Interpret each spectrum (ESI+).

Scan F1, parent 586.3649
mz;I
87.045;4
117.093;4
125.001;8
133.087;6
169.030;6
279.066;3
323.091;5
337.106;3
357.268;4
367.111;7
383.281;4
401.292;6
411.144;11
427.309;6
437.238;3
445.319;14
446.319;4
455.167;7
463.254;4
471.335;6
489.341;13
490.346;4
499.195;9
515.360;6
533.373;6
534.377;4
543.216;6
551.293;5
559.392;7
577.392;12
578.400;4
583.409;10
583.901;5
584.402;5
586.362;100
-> Neutral losses: C8H13NO5 to 383.281. Small ions: 87.045 C4H7O2+. Elutes at 8.6 min.

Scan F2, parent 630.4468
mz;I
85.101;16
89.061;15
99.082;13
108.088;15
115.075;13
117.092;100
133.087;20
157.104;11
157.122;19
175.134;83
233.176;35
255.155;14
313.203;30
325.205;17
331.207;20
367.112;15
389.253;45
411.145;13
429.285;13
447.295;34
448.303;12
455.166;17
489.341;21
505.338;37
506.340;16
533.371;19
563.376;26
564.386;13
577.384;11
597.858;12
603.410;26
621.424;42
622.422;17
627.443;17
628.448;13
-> Small ions: 89.061 C4H9O2+, 85.101 C6H13+. Elutes at 8.6 min.

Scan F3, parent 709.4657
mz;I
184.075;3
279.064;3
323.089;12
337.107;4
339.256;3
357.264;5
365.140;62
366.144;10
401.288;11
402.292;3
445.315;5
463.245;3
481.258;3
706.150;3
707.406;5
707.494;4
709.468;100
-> Candidate ion formulas, none certain: C43H65O8+ (score 0.10, explains 78%). Elutes at 8.7 min.

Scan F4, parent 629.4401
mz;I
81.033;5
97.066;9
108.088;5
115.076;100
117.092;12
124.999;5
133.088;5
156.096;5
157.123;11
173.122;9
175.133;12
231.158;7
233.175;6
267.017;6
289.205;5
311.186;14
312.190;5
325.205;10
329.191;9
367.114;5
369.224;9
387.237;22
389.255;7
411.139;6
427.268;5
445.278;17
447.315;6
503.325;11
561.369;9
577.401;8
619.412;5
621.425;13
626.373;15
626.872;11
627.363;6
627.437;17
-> Best ion formula, uncertain: C36H62NaO7+. This scan alone may not settle the call. Elutes at 8.7 min.
Assigned peaks: 97.066: C6H9O+ | 115.076: C6H11O2+ | 117.092: C6H13O2+ | 157.123: C9H17O2+ | 175.133: C9H19O3+ | 231.158: C12H23O4+ | 233.175: C12H25O4+ | 289.205: C15H29O5+ | 325.205: C18H29O5+ | 447.315: C27H43O5+

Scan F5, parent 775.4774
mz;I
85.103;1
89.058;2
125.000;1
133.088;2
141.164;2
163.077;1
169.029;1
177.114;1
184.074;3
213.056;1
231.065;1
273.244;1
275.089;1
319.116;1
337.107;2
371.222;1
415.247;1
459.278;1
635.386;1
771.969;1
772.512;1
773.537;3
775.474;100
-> Small ions: 141.164 C10H21+, 89.058 C4H9O2+, 85.103 C6H13+. Elutes at 8.7 min.

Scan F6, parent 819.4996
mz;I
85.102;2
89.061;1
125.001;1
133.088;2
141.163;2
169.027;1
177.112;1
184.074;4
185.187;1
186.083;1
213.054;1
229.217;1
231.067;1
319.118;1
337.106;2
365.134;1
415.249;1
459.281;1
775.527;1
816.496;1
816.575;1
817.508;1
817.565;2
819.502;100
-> Small ions: 141.163 C10H21+, 89.061 C4H9O2+, 85.102 C6H13+. Elutes at 8.7 min.

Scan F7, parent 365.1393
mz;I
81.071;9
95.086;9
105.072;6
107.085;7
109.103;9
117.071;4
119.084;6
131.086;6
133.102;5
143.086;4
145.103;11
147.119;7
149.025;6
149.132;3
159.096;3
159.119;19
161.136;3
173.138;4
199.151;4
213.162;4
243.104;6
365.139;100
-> Best ion formula, uncertain: C22H21O5+. Elutes at 8.8 min.
Assigned peaks: 81.071: C6H9+ | 95.086: C7H11+ | 107.085: C8H11+ | 109.103: C8H13+ | 117.071: C9H9+ | 119.084: C9H11+ | 131.086: C10H11+ | 133.102: C10H13+ | 143.086: C11H11+ | 145.103: C11H13+ | 147.119: C11H15+ | 149.025: C8H5O3+ | 243.104: C15H15O3+ | 365.139: C22H21O5+ precursor

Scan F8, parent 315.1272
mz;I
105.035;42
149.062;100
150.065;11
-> Best ion formula, uncertain: C18H19O5+. Some main peaks are unassigned, so the spectrum may be mixed. Elutes at 8.8 min.

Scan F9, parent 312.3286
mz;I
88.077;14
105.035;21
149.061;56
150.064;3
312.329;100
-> The ion is C20H42NO+. This scan alone may not settle the call. Elutes at 8.9 min.

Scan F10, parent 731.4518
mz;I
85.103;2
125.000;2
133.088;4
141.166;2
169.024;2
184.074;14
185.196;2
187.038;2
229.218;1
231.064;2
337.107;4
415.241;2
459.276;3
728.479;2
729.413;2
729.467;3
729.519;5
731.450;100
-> Small ions: 141.166 C10H21+, 85.103 C6H13+. Elutes at 8.9 min.

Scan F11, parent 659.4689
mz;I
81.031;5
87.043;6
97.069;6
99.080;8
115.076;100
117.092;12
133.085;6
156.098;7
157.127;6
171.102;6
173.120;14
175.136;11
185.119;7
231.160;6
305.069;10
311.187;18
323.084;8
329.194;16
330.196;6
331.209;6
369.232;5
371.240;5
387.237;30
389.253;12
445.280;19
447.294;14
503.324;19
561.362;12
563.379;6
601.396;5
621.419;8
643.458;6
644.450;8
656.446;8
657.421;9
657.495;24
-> Small ions: 87.043 C4H7O2+. Candidate ion formulas, none certain: C36H67O10+ (score 0.08, explains 82%). Elutes at 8.9 min.

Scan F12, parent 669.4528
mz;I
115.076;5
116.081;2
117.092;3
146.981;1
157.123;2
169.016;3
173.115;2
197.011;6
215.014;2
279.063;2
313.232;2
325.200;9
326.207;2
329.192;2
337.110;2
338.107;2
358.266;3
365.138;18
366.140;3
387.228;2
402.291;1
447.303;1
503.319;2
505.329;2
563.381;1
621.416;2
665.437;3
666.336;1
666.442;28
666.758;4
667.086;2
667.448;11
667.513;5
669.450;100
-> Best ion formula, uncertain: C35H67NaO8P+. This ion alone may not settle the call. Elutes at 9.0 min.

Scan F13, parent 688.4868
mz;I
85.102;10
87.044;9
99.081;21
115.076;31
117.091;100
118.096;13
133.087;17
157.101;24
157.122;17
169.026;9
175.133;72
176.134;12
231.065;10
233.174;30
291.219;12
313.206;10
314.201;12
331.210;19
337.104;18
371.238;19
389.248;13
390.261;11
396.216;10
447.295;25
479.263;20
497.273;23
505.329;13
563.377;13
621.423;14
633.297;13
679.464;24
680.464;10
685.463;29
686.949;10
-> Small ions: 87.044 C4H7O2+, 85.102 C6H13+. Elutes at 9.0 min.

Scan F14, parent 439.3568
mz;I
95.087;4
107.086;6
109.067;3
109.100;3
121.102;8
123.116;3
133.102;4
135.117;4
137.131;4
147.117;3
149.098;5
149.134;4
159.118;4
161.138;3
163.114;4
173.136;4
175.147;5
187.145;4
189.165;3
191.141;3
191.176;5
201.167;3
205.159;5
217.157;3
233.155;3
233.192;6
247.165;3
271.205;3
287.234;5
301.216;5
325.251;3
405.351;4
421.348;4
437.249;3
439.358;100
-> Ion C30H47O2+, likely [M+H]+ of C30H46O2; structure open. Elutes at 9.1 min.
Assigned peaks: 95.087: C7H11+ | 107.086: C8H11+ | 109.067: C7H9O+ | 109.100: C8H13+ | 121.102: C9H13+ | 123.116: C9H15+ | 133.102: C10H13+ | 135.117: C10H15+ | 137.131: C10H17+ | 147.117: C11H15+ | 149.134: C11H17+ | 159.118: C12H15+ | 163.114: C11H15O+ | 175.147: C13H19+ | 189.165: C14H21+ | 191.141: C13H19O+ | 205.159: C14H21O+ | 217.157: C15H21O+ | 233.155: C15H21O2+ | 233.192: C16H25O+ | 271.205: C19H27O+ | 287.234: C20H31O+ | 301.216: C20H29O2+ | 325.251: C23H33O+ | 421.348: C30H45O+ loss of H2O | 439.358: C30H47O2+ precursor
Chance of each structure for C30H46O2 [M+H]+: Olean-12-ene-3,11-dione, CC1(C)CCC2(C)CCC3(C)C(=CC(=O)C4C5(C)CCC(=O)C(C)(C)C5CCC43C)C2C1, p=0.05 | CC1(CO)CCC2(C)CCC3(C)C(=CC(=O)C4C5(C)CC=CC(C)(C)C5CCC43C)C2C1, p=0.05 | CC1CCC2(C)CCC3(C)C(=CC(=O)C4C5(C)CCC(=O)C(C)(C)C5CCC43C)C2C1C, p=0.03 | not listed, p=0.87

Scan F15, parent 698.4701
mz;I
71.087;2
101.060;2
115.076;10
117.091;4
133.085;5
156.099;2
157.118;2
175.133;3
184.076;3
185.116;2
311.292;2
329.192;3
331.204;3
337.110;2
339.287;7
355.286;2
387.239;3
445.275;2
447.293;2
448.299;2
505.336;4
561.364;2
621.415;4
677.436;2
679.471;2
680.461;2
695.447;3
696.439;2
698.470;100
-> A weak lead: PC 30:4, C38H68NO8P, [M+H]+. This scan alone may not settle the call. Elutes at 9.2 min.
Assigned peaks: 71.087: C5H11+ | 101.060: C5H9O2+ | 115.076: C6H11O2+ | 117.091: C6H13O2+ | 175.133: C9H19O3+ | 185.116: C10H17O3+ | 311.292: C20H39O2+ | 329.192: C24H25O+ | 339.287: C21H39O3+ | 355.286: C21H39O4+ | 448.299: C26H43NO3P+ | 680.461: C38H67NO7P+ loss of H2O | 698.470: C38H69NO8P+ precursor

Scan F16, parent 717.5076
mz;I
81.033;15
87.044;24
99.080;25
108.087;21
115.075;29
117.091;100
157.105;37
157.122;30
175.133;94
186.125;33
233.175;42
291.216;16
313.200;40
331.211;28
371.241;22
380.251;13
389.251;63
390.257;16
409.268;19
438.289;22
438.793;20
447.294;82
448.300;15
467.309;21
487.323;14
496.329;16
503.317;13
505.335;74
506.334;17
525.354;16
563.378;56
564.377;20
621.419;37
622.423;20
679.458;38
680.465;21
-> Candidate ion formulas, none certain: C39H74O9P+ (score 0.50, explains 91%). Top candidate: [M+H]+ of C39H73O9P. Under C39H74O9P+: peaks explained: 621.419 C32H62O9P+, 563.378 C29H56O8P+, 525.354 C26H54O8P+, 467.309 C23H48O7P+, 409.268 C20H42O6P+, 331.211 C17H31O6+, 313.200 C17H29O5+, 291.216 C15H31O5+, 233.175 C12H25O4+, 175.133 C9H19O3+, 157.122 C9H17O2+, 117.091 C6H13O2+, 115.075 C6H11O2+, 99.080 C6H11O+, 87.044 C4H7O2+, 81.033 C5H5O+. Elutes at 9.2 min.

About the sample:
Source: Homo sapiens
Instrument: maXis
Preparation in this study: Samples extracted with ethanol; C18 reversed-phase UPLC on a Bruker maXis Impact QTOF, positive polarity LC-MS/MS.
This injection: method: C18 RP-UPLC maXis Impact positive mode; clinical group: healthy late preterm infant; material: oral cavity swab
